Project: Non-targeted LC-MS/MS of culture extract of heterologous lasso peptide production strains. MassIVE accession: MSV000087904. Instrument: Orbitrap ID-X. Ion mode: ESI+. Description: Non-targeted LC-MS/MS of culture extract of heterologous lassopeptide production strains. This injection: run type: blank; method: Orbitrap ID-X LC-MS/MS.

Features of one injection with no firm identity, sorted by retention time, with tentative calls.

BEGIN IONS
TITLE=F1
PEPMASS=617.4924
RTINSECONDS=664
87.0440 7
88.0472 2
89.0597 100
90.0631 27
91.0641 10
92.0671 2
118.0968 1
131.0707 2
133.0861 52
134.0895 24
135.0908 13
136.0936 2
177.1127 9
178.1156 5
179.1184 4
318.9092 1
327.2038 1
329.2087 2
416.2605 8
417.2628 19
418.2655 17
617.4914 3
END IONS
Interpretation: Fragments with one fitting formula: 135.0908 C8H11N2+, 89.0597 C4H9O2+, 87.0440 C4H7O2+. Formula: undetermined. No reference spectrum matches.

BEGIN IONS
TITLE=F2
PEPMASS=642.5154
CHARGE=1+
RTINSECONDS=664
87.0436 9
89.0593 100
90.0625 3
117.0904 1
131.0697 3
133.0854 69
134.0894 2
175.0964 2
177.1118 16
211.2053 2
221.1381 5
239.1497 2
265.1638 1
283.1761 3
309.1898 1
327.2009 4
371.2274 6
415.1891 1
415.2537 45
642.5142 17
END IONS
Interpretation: C33H72NO10+; most likely C33H68O10 as [M+NH4]+. No structure assigned.
Assigned peaks: 87.0436 = C4H7O2+; 89.0593 = C4H9O2+; 221.1381 = C10H21O5+; 327.2009 = C14H31O8+; 371.2274 = C16H35O9+; 415.2537 = C18H39O10+; 642.5142 = C33H72NO10+ precursor
Structure candidates for C33H68O10 [M+NH4]+, most likely first: CCCCCCCCCCCCCCCOCCOCCOCCOCCOCCOCCOCCOCCOCCO, p=0.46; CCCCCCCCCCCCCC(C)OCCOCCOCCOCCOCCOCCOCCOCCOCCO (in silico), p=0.03; other, p=0.51

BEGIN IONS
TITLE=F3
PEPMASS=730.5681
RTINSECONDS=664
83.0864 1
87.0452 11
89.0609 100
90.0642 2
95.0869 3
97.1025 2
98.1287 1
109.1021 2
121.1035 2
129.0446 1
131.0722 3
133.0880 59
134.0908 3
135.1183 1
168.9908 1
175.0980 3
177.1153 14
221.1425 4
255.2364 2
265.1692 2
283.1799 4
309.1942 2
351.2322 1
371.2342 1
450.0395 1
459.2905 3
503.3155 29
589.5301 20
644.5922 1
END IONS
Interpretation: Ion formula probably C37H80NO12+.

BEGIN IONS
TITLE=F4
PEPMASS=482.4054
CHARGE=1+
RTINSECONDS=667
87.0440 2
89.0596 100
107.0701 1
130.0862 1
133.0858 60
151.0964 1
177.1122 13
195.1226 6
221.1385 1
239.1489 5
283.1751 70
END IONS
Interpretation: C25H56NO7+; most likely C25H52O7 as [M+NH4]+. No structure assigned.
Assigned peaks: 195.1226 = C8H19O5+; 239.1489 = C10H23O6+; 283.1751 = C12H27O7+
Structure candidates for C25H52O7 [M+NH4]+, most likely first: CCCCCCCCCCCCCOCCOCCOCCOCCOCCOCCO, p=0.27; CCCCCCCCCCCC(C)OCCOCCOCCOCCOCCOCCO (in silico), p=0.08; other, p=0.65

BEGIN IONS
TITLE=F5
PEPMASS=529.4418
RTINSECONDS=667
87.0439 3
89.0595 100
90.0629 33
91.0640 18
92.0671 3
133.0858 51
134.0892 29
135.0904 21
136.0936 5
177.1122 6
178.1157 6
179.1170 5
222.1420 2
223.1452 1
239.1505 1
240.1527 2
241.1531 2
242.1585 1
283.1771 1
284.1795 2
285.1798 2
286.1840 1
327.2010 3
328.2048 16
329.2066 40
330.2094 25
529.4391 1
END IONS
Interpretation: Ion formula probably C26H61N2O8+. This ion alone may not settle the call.

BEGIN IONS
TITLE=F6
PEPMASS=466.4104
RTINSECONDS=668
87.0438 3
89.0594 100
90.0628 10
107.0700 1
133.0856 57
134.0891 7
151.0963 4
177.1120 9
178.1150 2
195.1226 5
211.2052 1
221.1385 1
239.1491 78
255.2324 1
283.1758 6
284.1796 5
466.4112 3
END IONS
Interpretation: C25H56NO6+; most likely C25H52O6 as [M+NH4]+. No structure assigned.
Assigned peaks: 151.0963 = C6H15O4+; 195.1226 = C8H19O5+; 239.1491 = C10H23O6+; 466.4112 = C25H56NO6+ precursor
Structure candidates for C25H52O6 [M+NH4]+, most likely first: CCCCCCCCCCCCCCCOCCOCCOCCOCCOCCO, p=0.29; CCCCCCCCCCCCCC(C)OCCOCCOCCOCCOCCO (in silico), p=0.06; other, p=0.65

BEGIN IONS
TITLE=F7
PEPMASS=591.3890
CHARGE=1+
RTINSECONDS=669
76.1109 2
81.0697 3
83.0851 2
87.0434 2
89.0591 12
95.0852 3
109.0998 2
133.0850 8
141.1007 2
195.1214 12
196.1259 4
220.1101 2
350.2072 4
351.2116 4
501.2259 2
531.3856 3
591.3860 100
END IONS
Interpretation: C29H60KO9+; most likely C29H60O9 as [M+K]+. No structure assigned. This ion alone may not settle the call.
Assigned peaks: 81.0697 = C6H9+; 83.0851 = C6H11+; 87.0434 = C4H7O2+; 89.0591 = C4H9O2+; 95.0852 = C7H11+; 195.1214 = C8H19O5+; 220.1101 = C13H16O3+•; 591.3860 = C29H60KO9+ precursor

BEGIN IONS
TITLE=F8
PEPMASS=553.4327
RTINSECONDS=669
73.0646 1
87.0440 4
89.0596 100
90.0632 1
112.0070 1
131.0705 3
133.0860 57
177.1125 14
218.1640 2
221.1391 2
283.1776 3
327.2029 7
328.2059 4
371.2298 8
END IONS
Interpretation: C29H61O9+; most likely C29H60O9 as [M+H]+. No structure assigned.
Assigned peaks: 89.0596 = C4H9O2+; 327.2029 = C14H31O8+
Structure candidates for C29H60O9 [M+H]+, most likely first: CCCCCCCCCCCC(C)OCCOCCOCCOCCOCCOCCOCCOCCO, p=0.14; CCCCCCCCCCCCCOCCOCCOCCOCCOCCOCCOCCOCCO, p=0.11; other, p=0.75

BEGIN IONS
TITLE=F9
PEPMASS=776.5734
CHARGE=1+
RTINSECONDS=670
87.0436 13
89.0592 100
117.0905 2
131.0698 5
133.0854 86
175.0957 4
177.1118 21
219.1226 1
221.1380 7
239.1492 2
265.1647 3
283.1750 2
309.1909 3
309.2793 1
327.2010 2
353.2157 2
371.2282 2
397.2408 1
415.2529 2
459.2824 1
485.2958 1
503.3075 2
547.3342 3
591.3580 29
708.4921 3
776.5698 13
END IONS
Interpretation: Ion formula probably C38H82NO14+. Likely class: Organooxygen compounds.
Assigned peaks: 87.0436 = C4H7O2+; 89.0592 = C4H9O2+; 131.0698 = C6H11O3+; 175.0957 = C8H15O4+; 221.1380 = C10H21O5+; 591.3580 = C26H55O14+; 776.5698 = C38H82NO14+ precursor
Structure candidates for C38H78O14 [M+NH4]+, most likely first: CCCCCCCCCCCCOCCOCCOCCOCCOCCOCCOCCOCCOCCOCCOCCOCCOCCO, p=0.42; other, p=0.58

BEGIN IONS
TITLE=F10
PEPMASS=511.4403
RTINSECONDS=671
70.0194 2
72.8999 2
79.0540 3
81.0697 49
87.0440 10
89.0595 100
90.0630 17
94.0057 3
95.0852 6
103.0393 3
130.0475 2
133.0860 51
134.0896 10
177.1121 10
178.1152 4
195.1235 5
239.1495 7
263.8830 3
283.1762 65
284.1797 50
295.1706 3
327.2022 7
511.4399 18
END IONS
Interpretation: C27H60NO7+; most likely C27H56O7 as [M+NH4]+. No structure assigned. What was isolated is the M+1 isotope of that ion.

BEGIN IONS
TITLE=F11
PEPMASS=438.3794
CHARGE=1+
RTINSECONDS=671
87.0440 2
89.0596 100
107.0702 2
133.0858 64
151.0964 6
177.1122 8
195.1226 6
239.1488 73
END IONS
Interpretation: C23H52NO6+; most likely C23H48O6 as [M+NH4]+. No structure assigned.
Assigned peaks: 151.0964 = C6H15O4+; 195.1226 = C8H19O5+; 239.1488 = C10H23O6+
Structure candidates for C23H48O6 [M+NH4]+, most likely first: 2-[2-[2-[2-(2-tridecoxyethoxy)ethoxy]ethoxy]ethoxy]ethanol, CCCCCCCCCCCCCOCCOCCOCCOCCOCCO, p=0.20; CCCCCCCCCCCC(C)OCCOCCOCCOCCOCCO (in silico), p=0.11; other, p=0.69

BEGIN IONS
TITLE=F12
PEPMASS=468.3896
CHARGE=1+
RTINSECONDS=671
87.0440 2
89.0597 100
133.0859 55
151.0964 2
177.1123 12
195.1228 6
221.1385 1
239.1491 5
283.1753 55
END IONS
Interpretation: C24H54NO7+; most likely C24H50O7 as [M+NH4]+. No structure assigned. Likely class: Organooxygen compounds.
Assigned peaks: 195.1228 = C8H19O5+; 239.1491 = C10H23O6+; 283.1753 = C12H27O7+
Structure candidates for C24H50O7 [M+NH4]+, most likely first: Hexaethylene glycol monododecyl ether, CCCCCCCCCCCCOCCOCCOCCOCCOCCOCCO, p=0.38; CCCCCCCCCCC(C)OCCOCCOCCOCCOCCOCCO (in silico), p=0.05; other, p=0.57

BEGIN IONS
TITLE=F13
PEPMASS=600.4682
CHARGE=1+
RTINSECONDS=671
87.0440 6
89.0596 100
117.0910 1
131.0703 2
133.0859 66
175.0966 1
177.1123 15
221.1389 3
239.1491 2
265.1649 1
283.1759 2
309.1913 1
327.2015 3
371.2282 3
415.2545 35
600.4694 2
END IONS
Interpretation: Likely Polidocanol, CCCCCCCCCCCCOCCOCCOCCOCCOCCOCCOCCOCCOCCO or a close isomer (C30H62O10, [M+NH4]+). Likely class: Organooxygen compounds.
Assigned peaks: 87.0440 = C4H7O2+; 89.0596 = C4H9O2+; 415.2545 = C18H39O10+; 600.4694 = C30H66NO10+ precursor
Structure candidates for C30H62O10 [M+NH4]+, most likely first: Polidocanol, CCCCCCCCCCCCOCCOCCOCCOCCOCCOCCOCCOCCOCCO, p=0.86; other, p=0.14

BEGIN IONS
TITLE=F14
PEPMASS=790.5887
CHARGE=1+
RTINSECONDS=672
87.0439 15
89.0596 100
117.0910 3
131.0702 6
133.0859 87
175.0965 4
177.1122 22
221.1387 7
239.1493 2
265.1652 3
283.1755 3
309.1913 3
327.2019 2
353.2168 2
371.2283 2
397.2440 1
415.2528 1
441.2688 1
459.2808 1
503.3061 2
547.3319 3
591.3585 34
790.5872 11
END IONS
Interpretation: C39H84NO14+; most likely C39H80O14 as [M+NH4]+. No structure assigned. Likely class: Organooxygen compounds.
Assigned peaks: 87.0439 = C4H7O2+; 89.0596 = C4H9O2+; 131.0702 = C6H11O3+; 175.0965 = C8H15O4+; 221.1387 = C10H21O5+; 591.3585 = C26H55O14+; 790.5872 = C39H84NO14+ precursor
Structure candidates for C39H80O14 [M+NH4]+, most likely first: CCCCCCCCCCCCCOCCOCCOCCOCCOCCOCCOCCOCCOCCOCCOCCOCCOCCO, p=0.30; CCCCCCCCCCCC(C)OCCOCCOCCOCCOCCOCCOCCOCCOCCOCCOCCOCCOCCO (in silico), p=0.04; CC(C)CCCCCCCCCCOCCOCCOCCOCCOCCOCCOCCOCCOCCOCCOCCOCCOCCO, p=0.04; other, p=0.62

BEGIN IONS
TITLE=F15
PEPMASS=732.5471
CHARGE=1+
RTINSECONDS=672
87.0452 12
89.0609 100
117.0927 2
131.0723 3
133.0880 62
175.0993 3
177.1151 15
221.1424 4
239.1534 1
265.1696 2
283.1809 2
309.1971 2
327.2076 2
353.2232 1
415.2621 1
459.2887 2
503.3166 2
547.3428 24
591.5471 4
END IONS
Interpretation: Ion formula probably C36H78NO13+.

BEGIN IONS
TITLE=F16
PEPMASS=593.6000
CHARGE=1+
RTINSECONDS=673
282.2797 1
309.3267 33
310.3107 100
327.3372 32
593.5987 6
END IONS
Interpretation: Likely CCCCCCCCCCCCCCCCCC(=O)NCCNC(=O)CCCCCCCCCCCCCCCCC or a close isomer (C38H76N2O2, [M+H]+).
Assigned peaks: 309.3267 = C20H41N2+; 310.3107 = C20H40NO+; 327.3372 = C20H43N2O+; 593.5987 = C38H77N2O2+ precursor
Structure candidates for C38H76N2O2 [M+H]+, most likely first: CCCCCCCCCCCCCCCCCC(=O)NCCNC(=O)CCCCCCCCCCCCCCCCC, p=0.75; other, p=0.25
